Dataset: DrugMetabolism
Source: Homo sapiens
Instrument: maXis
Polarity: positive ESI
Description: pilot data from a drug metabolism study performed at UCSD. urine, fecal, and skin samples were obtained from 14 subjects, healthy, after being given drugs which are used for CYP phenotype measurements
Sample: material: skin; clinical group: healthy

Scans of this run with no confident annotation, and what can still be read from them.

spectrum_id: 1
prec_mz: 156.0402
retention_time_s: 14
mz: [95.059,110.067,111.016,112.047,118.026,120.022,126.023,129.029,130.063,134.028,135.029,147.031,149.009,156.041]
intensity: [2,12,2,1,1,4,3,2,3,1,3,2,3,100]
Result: Precursor loses HCN to 129.029.

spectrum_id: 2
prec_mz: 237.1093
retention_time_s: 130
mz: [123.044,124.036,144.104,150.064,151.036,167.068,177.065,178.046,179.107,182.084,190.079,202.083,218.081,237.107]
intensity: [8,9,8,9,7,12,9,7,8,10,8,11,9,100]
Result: Ion formula probably C11H18NaO4+. The call may need more than this one scan.

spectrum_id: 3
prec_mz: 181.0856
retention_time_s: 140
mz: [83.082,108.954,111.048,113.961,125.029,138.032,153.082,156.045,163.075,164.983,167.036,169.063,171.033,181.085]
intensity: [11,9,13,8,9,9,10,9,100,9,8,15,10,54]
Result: Ion C10H13O3+, likely [M+H]+ of C10H12O3; structure open.
Fragment ions: 163.075 = C10H11O2+ | 181.085 = precursor

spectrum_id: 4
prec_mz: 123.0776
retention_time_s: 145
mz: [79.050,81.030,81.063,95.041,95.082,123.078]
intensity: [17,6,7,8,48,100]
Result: Precursor loses CO to 95.082, C3H6 to 81.030.

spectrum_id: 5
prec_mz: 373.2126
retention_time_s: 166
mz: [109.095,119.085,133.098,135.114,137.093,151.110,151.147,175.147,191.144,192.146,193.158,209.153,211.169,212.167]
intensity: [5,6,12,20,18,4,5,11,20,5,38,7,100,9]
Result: Ranked ion formulas (unconfirmed): C21H29N2O4+ (score 0.38, explains 86%).

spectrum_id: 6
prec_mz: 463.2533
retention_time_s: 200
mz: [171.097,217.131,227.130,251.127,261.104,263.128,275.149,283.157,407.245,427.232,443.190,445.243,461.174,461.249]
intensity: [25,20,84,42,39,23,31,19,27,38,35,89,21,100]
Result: Precursor loses H2O to 445.243, 2 H2O to 427.232.

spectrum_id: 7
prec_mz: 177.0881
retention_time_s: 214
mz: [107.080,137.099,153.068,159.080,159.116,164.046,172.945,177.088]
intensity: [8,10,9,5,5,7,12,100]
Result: Ion formula C9H14NaO2+; adduct and structure open. Another ion of the same compound would help confirm this.

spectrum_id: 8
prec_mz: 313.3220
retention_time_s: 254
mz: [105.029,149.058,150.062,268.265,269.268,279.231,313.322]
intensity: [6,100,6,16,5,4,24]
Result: Ion formula probably C19H41N2O+. Much of the strong signal is not assigned to this ion.

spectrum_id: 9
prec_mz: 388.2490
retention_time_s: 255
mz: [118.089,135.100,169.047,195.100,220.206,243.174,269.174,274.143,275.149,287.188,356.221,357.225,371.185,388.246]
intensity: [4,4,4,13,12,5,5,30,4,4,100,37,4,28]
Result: Ranked ion formulas (unconfirmed): C23H34NO4+ (score 0.58, explains 78%). Assuming C23H34NO4+: main product ions: 356.221 C22H30NO3+, 274.143 C16H20NO3+, 269.174 C15H25O4+, 243.174 C17H23O+, 220.206 C15H26N+, 195.100 C11H15O3+, 169.047 C8H9O4+. Precursor loses CH4O to 356.221.

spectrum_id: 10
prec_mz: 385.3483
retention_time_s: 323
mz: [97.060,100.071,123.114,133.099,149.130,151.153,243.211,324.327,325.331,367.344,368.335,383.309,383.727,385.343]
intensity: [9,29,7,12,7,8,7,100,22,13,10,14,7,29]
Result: Unknown.

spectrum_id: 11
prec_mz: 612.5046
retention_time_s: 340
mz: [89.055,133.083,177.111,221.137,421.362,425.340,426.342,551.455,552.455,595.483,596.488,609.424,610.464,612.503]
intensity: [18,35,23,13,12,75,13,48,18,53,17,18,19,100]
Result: Ion formula probably C32H70NO9+. Another ion of the same compound would help confirm this.

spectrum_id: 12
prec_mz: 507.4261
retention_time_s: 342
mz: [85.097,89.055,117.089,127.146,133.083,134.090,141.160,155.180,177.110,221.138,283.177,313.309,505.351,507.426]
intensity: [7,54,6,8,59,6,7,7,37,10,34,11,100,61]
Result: Small ions: 155.180 C11H23+.

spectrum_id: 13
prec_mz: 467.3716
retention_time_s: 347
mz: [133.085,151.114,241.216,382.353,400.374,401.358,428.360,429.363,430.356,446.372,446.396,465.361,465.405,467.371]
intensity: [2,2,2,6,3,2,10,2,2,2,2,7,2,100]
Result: Ion formula probably C26H52NaO5+. Another ion of the same compound would help confirm this.

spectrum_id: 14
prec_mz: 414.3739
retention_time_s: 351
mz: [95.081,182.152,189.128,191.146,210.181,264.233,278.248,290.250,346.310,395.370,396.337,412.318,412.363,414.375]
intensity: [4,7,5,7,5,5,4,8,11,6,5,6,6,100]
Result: Ranked ion formulas (unconfirmed): C28H48NO+ (score 0.62, explains 51%). The first would be C28H47NO as [M+H]+. Assuming C28H48NO+: assigned ions: 346.310 C23H40NO+, 290.250 C19H32NO+, 278.248 C18H32NO+, 264.233 C17H30NO+, 189.128 C13H17O+, 182.152 C11H20NO+. Precursor loses C5H8 to 346.310.

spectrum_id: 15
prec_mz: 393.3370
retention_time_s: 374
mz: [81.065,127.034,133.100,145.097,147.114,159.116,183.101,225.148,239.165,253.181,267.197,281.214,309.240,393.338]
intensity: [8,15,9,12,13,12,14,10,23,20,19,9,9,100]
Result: Ranked ion formulas (unconfirmed): C25H45O3+ (score 0.47, explains 50%).
